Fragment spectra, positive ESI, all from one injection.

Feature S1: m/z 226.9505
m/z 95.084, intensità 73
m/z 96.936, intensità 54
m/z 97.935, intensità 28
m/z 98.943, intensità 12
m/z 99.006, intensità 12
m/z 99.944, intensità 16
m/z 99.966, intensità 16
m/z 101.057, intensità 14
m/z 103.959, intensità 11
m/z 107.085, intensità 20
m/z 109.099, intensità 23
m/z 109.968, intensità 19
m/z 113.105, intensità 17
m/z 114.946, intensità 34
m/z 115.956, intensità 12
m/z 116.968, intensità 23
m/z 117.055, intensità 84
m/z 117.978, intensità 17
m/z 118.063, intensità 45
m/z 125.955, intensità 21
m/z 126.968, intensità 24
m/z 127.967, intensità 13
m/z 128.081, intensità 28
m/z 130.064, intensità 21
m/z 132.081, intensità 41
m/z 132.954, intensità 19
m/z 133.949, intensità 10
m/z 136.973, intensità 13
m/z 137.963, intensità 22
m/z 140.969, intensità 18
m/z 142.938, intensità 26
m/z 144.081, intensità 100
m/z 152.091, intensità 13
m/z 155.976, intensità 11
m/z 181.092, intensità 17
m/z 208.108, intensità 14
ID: Unknown. RT 14.3 min.

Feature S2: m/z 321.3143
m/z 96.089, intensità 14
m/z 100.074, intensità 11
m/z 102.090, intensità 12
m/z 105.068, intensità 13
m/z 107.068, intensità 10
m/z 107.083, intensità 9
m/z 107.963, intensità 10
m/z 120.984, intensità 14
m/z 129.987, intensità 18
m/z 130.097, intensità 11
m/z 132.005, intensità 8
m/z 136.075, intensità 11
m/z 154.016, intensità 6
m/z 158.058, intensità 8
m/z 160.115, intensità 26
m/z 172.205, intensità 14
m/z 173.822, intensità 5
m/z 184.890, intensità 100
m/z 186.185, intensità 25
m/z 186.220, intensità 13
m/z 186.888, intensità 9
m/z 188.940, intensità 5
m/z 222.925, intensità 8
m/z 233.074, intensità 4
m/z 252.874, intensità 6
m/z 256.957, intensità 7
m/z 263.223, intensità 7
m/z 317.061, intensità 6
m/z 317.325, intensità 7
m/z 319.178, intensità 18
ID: Ion formula probably C22H41O+. This scan alone may not settle the call. Much of the strong signal is not assigned to this ion. RT 14.4 min.

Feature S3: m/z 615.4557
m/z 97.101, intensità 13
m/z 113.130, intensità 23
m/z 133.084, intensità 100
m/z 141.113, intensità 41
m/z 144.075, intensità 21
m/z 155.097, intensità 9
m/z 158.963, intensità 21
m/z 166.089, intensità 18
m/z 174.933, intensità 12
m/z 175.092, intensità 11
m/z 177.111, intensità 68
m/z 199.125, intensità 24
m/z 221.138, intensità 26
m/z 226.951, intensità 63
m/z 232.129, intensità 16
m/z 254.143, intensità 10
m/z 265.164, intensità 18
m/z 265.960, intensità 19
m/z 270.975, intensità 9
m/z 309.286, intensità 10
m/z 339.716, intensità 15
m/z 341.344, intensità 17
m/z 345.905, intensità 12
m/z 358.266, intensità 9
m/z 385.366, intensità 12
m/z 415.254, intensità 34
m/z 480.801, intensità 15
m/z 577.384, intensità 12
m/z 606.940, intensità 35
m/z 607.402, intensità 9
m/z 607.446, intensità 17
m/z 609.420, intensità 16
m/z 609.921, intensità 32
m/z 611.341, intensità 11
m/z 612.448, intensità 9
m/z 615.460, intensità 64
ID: Low-mass fragments fit 113.130 C8H17+, 97.101 C7H13+. RT 14.4 min.

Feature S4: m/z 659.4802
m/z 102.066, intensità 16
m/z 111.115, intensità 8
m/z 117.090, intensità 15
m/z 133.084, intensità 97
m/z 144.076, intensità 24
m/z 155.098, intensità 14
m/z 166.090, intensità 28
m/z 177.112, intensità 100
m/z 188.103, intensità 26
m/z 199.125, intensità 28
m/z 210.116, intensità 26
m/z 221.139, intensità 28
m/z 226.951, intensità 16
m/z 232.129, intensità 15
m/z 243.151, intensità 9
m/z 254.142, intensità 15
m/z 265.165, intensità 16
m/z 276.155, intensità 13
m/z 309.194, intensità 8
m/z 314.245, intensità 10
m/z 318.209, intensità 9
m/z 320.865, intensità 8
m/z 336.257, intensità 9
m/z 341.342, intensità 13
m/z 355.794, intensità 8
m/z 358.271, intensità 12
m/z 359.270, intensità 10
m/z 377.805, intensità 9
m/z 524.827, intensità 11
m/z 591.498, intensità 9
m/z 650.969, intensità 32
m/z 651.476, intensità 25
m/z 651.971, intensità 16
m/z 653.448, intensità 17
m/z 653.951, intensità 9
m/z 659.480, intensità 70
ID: Low-mass fragments fit 111.115 C8H15+. RT 14.3 min.

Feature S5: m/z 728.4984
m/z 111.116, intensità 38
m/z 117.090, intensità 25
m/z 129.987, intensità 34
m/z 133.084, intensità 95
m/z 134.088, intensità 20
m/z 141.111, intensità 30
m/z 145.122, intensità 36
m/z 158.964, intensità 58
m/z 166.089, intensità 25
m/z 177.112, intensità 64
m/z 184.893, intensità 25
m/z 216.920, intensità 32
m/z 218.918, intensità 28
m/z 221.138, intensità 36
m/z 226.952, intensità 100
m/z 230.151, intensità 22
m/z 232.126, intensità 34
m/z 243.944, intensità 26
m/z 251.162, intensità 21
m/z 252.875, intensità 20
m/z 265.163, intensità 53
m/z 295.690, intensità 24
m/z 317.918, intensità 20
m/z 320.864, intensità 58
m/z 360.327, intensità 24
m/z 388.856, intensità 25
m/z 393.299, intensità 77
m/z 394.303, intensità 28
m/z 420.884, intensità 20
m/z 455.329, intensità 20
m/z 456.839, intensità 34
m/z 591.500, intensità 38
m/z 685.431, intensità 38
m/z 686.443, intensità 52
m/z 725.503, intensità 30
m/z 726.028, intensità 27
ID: Mass differences fit C3H6 to 686.443. Low-mass fragments fit 111.116 C8H15+. RT 14.3 min.

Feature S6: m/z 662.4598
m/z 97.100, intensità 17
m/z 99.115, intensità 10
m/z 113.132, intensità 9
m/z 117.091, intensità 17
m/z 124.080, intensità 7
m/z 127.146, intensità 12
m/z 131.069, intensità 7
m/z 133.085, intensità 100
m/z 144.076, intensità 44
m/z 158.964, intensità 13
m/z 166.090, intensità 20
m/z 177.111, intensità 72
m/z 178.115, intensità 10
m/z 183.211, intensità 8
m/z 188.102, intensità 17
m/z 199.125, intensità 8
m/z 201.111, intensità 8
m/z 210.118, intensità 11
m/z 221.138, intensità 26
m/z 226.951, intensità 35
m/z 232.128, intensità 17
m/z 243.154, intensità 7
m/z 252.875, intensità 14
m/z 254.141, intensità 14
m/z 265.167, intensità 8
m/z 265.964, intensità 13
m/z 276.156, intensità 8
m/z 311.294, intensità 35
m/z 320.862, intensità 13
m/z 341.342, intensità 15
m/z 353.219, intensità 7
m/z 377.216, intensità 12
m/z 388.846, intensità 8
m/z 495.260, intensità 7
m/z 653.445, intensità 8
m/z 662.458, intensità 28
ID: Low-mass fragments fit 127.146 C9H19+, 113.132 C8H17+, 99.115 C7H15+, 97.100 C7H13+. RT 14.3 min.

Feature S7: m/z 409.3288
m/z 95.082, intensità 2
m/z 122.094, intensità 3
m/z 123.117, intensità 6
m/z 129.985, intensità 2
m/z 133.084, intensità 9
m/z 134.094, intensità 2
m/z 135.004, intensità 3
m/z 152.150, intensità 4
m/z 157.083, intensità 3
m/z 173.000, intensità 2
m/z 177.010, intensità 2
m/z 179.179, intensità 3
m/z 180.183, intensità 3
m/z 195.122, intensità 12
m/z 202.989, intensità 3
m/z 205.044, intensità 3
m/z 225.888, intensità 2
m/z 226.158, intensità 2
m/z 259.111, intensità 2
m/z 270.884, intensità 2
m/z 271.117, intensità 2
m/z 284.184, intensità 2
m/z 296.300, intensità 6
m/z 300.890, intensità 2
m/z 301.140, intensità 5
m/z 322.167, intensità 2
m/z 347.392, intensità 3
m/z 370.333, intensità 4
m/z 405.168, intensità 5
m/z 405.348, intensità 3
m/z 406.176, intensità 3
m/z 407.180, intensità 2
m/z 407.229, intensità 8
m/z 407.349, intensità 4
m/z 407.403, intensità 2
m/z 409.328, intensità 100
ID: Ion formula probably C23H46NaO4+. Another ion of the same compound would help confirm this. RT 14.5 min.

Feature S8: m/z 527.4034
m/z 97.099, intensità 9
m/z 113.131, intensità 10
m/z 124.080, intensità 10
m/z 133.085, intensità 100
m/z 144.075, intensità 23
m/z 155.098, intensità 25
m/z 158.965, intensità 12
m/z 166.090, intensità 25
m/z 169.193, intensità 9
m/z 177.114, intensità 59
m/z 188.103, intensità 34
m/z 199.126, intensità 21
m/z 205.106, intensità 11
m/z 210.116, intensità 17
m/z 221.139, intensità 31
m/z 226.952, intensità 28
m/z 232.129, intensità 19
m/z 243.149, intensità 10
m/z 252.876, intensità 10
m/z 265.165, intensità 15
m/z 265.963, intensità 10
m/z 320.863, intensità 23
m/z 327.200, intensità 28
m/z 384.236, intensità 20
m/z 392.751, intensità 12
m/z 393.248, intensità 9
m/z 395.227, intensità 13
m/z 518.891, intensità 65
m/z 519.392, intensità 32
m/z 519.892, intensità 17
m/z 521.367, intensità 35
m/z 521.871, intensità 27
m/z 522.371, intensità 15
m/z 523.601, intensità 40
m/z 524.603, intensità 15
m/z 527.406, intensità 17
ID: Low-mass fragments fit 169.193 C12H25+, 113.131 C8H17+, 97.099 C7H13+. RT 14.5 min.

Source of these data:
Organism or sample type: Xenorhabdus
Mass spectrometer: impact
Preparation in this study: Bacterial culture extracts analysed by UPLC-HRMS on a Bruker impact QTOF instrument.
Study: Xenorhabdus Photorhabdus GoetheUni
